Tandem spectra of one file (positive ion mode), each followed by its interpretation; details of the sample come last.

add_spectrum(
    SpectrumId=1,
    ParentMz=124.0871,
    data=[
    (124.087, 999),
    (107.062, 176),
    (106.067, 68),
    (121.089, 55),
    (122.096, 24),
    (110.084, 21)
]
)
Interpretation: Ion formula probably C6H10N3+. May be an in-source fragment. tR 12.3 min.

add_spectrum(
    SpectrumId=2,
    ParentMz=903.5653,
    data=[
    (553.219, 999, "C32H31N3O6+•"),
    (886.562, 201, "C55H74N4O6+•"),
    (537.251, 185, "C32H33N4O4+"),
    (629.234, 180),
    (607.257, 155, "C35H35N4O6+"),
    (887.565, 127),
    (609.265, 117),
    (536.230, 102, "C33H32N2O5+•"),
    (608.261, 98),
    (554.239, 91),
    (538.257, 86),
    (623.251, 75, "C35H35N4O7+"),
    (903.570, 70, "C55H75N4O7+ (precursor)"),
    (477.236, 51, "C23H33N4O7+"),
    (623.282, 51),
    (555.230, 50),
    (492.255, 49, "C33H34NO3+"),
    (630.251, 48)
]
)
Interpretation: Ion formula probably C55H75N4O7+. Class: Tetrapyrroles and derivatives. This scan alone may not settle the call. tR 11.5 min.

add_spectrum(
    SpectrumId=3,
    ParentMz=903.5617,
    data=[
    (625.267, 999, "C35H37N4O7+"),
    (903.565, 611, "C55H75N4O7+ (precursor)"),
    (538.258, 480, "C34H36NO5+"),
    (626.271, 442),
    (565.244, 423, "C33H33N4O5+"),
    (607.257, 207, "C35H35N4O6+"),
    (537.250, 186, "C32H33N4O4+"),
    (885.557, 184, "C55H73N4O6+ loss of H2O"),
    (566.246, 157),
    (503.242, 140),
    (539.261, 136),
    (627.269, 132),
    (624.256, 126, "C35H36N4O7+•"),
    (581.274, 121, "C34H37N4O5+"),
    (886.563, 116, "C55H74N4O6+•"),
    (608.259, 102),
    (504.250, 87, "C29H34N3O5+"),
    (582.282, 75, "C36H40NO6+")
]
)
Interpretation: Ion formula probably C55H75N4O7+. Another ion of the same compound would help confirm this. tR 12.2 min.

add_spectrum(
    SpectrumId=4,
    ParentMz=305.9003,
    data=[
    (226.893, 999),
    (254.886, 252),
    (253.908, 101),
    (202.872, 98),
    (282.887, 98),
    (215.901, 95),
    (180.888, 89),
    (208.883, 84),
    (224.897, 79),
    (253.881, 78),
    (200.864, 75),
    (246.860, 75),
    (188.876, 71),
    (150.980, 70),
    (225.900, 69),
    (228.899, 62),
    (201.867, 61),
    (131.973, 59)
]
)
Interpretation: Likely inorganic or metal-containing ion. tR 12.5 min.

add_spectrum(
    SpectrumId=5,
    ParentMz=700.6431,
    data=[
    (282.279, 999, "C18H36NO+"),
    (264.269, 569, "C18H34N+"),
    (300.291, 413, "C18H38NO2+"),
    (682.633, 222, "C42H84NO5+ loss of H2O"),
    (265.253, 220, "C18H33O+"),
    (283.282, 189),
    (318.298, 124),
    (664.621, 116, "C42H82NO4+ loss of 2 H2O"),
    (665.629, 111),
    (95.088, 103),
    (266.255, 101),
    (683.639, 101),
    (382.370, 94, "C24H48NO2+"),
    (253.269, 83),
    (109.102, 81),
    (308.259, 78, "C19H34NO2+"),
    (121.105, 73),
    (252.266, 65)
]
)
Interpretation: Likely formula C42H85NO6 ([M+H]+, ion C42H86NO6+). Class: Sphingolipids. tR 11.5 min.

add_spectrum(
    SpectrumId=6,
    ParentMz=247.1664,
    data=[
    (124.087, 999, "C6H10N3+ loss of C6H9N3"),
    (148.087, 345, "C8H10N3+ loss of C4H9N3"),
    (165.113, 114, "C8H13N4+ loss of C4H6N2"),
    (107.062, 102),
    (125.090, 77),
    (189.112, 61),
    (149.090, 32)
]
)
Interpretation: Ion formula probably C12H19N6+. tR 12.3 min.

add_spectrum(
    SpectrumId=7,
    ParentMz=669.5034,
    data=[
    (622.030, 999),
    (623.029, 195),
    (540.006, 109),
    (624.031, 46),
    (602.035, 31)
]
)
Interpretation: Likely siloxane background ion. This scan alone may not settle the call. tR 12.9 min.

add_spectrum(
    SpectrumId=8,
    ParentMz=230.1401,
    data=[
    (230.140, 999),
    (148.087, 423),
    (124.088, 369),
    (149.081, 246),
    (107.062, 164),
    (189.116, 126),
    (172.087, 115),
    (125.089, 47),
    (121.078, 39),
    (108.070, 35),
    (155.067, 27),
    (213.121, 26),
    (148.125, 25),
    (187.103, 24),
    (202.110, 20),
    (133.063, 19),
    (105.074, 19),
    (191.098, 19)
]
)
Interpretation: Composition C12H16N5+; not identified further. This scan alone may not settle the call. tR 12.3 min.

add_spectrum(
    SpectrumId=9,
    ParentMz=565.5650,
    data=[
    (282.280, 999, "C18H36NO+"),
    (310.310, 789, "C20H40NO+"),
    (311.314, 261),
    (299.305, 219, "C18H39N2O+"),
    (283.281, 195),
    (327.340, 153),
    (309.327, 129, "C20H41N2+"),
    (281.295, 125, "C18H37N2+"),
    (563.367, 34)
]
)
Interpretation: [M+H]+ of C36H72N2O2; probably N-[2-(hexadecanoylamino)ethyl]octadecanamide, CCCCCCCCCCCCCCCCCC(=O)NCCNC(=O)CCCCCCCCCCCCCCC or a near isomer. Class: Fatty Acyls. tR 11.4 min.
Chance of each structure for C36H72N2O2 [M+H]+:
N-[2-(hexadecanoylamino)ethyl]octadecanamide, CCCCCCCCCCCCCCCCCC(=O)NCCNC(=O)CCCCCCCCCCCCCCC (73%)
none of these (27%)

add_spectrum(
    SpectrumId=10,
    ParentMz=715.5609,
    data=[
    (459.324, 999, "C30H44NaO2+"),
    (715.563, 946, "C46H76NaO4+ (precursor)"),
    (460.325, 222),
    (167.052, 57),
    (189.170, 55),
    (712.596, 48),
    (700.575, 45),
    (459.201, 40),
    (309.196, 39),
    (300.302, 38),
    (696.636, 38),
    (225.041, 37),
    (319.222, 35),
    (329.974, 34),
    (241.090, 32)
]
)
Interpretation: Ion formula probably C46H76NaO4+. Another ion of the same compound would help confirm this. tR 12.0 min.

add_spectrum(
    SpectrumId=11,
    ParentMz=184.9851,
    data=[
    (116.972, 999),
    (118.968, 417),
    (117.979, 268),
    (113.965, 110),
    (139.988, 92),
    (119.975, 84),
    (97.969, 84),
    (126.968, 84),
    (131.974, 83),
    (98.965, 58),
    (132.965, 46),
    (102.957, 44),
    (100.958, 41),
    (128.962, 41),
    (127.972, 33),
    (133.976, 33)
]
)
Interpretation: Likely inorganic or metal-containing ion. tR 12.4 min.

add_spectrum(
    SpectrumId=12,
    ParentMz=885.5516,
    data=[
    (607.255, 999, "C35H35N4O6+"),
    (547.233, 526, "C33H31N4O4+"),
    (608.258, 327),
    (885.551, 279, "C55H73N4O6+ (precursor)"),
    (548.238, 205),
    (609.267, 63),
    (606.255, 49),
    (549.243, 36),
    (579.261, 31)
]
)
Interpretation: Likely formula C55H72N4O6 ([M+H]+, ion C55H73N4O6+). Class: Tetrapyrroles and derivatives. tR 12.1 min.
Chance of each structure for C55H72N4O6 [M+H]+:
C=CC1=C(C)C2=NC1=CC1=NC(=C(CC)C1=CO)C=c1[nH]c3c(c1C)C(=O)C(C(=O)OC)C=3C1=NC(=C2)C(C)C1CCC(=O)OCC=C(C)CCCC(C)CCCC(C)CCCC(C)C (30%)
C=CC1=C(C)C2=NC1=CC1=NC(=CC3=NC4=C(C5=NC(=C2)C(C)C5CCC(=O)OCC=C(C)CCCC(C)CCCC(C)CCCC(C)C)C(O)(C(=O)OC)C(=O)C4=C3C)C(CC)=C1C (7%)
C=CC1=C2C=C3N=C(C=c4[nH]c5c(c4C)C(=O)C(C(=O)OC)C=5C4=NC(=CC(=N2)C1=CO)C(C)C4CCC(=O)OCC=C(C)CCCC(C)CCCC(C)CCCC(C)C)C(CC)=C3C (4%)
none of these (59%)

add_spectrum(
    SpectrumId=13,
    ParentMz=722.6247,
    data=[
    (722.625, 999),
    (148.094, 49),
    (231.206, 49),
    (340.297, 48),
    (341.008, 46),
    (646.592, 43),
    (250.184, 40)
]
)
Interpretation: Composition C42H85NNaO6+; not identified further. Another ion of the same compound would help confirm this. tR 11.6 min.

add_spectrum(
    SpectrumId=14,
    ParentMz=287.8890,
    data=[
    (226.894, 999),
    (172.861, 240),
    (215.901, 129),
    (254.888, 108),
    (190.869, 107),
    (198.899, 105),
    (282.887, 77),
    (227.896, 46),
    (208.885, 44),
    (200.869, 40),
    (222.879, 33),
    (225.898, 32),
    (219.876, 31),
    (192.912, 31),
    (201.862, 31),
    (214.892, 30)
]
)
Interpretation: Likely inorganic or metal-containing ion. tR 12.5 min.

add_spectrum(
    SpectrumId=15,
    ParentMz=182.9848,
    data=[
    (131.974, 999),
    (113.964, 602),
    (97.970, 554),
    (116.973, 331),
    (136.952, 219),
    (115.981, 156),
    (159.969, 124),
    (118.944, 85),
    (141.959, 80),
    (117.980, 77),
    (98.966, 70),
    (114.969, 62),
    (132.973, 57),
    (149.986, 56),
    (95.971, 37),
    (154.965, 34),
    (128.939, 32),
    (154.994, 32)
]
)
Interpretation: Likely inorganic or metal-containing ion. tR 12.6 min.

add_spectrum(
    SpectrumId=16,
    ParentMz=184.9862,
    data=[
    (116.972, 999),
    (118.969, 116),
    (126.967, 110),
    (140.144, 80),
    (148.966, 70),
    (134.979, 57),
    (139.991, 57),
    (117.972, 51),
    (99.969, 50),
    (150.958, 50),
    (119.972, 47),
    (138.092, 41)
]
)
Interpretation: Likely inorganic or metal-containing ion. tR 11.7 min.

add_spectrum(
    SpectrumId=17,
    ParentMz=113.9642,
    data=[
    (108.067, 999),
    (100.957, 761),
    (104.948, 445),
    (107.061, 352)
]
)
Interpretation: Likely inorganic or metal-containing ion. This scan alone may not settle the call. tR 12.5 min.

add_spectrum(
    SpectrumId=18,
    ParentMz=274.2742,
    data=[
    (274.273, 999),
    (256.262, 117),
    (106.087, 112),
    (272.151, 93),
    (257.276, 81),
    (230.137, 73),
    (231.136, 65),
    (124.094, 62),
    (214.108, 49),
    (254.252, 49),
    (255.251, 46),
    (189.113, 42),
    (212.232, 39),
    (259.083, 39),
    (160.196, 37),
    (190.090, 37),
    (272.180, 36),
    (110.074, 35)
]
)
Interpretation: Likely formula C16H35NO2 ([M+H]+, ion C16H36NO2+). tR 12.3 min.

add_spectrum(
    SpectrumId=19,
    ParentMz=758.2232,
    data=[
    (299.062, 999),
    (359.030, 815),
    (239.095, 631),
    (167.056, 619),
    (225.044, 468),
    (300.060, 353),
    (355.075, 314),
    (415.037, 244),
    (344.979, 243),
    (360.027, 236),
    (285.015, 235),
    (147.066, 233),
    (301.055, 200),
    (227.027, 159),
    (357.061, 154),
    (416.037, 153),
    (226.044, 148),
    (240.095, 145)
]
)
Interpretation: Likely siloxane background ion. tR 11.7 min.

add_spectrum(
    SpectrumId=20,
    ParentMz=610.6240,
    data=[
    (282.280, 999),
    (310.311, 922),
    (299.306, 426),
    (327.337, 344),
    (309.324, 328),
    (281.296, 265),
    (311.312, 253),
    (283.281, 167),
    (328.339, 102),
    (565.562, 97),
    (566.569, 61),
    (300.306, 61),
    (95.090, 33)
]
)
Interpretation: Ranked ion formulas (unconfirmed): C38H80N3O2+ 0.52. If right, neutral C38H79N3O2, [M+H]+. Under C38H80N3O2+: assigned ions: 327.337 C20H43N2O+, 310.311 C20H40NO+, 299.306 C18H39N2O+, 282.280 C18H36NO+, 281.296 C18H37N2+. tR 11.5 min.

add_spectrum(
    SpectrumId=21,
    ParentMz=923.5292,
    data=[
    (645.231, 999, "C35H34N4NaO7+"),
    (923.525, 733, "C55H72N4NaO7+ (precursor)"),
    (646.242, 403),
    (595.198, 236, "C34H28N4NaO5+"),
    (569.211, 125, "C30H32N3NaO7+•"),
    (797.534, 115),
    (570.221, 108),
    (647.253, 105, "C37H35N4O7+"),
    (581.235, 82),
    (920.557, 59),
    (554.264, 57),
    (300.062, 56),
    (601.250, 53),
    (644.247, 52),
    (462.258, 50),
    (551.208, 48),
    (520.242, 47),
    (627.214, 47)
]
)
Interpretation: Likely formula C55H72N4O7 ([M+Na]+, ion C55H72N4NaO7+). This scan alone may not settle the call. tR 11.8 min.

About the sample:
Source: Atta texana
Instrument: maXis
Extract: dichloromethane-methanol (2:1)
Material: fungus garden
Setting: fungus garden layer C
Method: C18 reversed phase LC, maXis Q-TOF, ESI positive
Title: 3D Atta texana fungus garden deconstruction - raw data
Tags: Atta texana, Fungus-growing Atta texana
Repository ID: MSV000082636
